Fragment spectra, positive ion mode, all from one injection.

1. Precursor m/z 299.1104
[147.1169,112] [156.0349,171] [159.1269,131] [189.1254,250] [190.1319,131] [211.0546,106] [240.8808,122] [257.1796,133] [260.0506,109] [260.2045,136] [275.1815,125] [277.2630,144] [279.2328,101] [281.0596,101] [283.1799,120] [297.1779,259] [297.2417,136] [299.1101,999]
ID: Best ion formula, uncertain: C12H20NaO7+. Another ion of the same compound would help confirm this. Some main peaks are unassigned, so the spectrum may be mixed. Eluted at 6.1 min.

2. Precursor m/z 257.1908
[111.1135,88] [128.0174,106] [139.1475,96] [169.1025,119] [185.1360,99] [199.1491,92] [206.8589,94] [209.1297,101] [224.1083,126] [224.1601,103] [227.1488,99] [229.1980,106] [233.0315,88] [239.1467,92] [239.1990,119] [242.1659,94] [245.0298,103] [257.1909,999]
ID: Best ion formula, uncertain: C18H25O+. A better scan would help confirm this. Eluted at 6.2 min.

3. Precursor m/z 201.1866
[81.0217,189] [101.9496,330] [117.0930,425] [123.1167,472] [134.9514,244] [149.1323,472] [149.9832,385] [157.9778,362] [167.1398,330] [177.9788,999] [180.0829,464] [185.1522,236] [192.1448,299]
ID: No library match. Formula: undetermined. Eluted at 6.2 min.

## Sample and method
Source given for the study: Homo sapiens
Mass spectrometer: maXis
Run details: method: UPLC-Q-TOF maXis positive mode; material: personal beauty product
Study: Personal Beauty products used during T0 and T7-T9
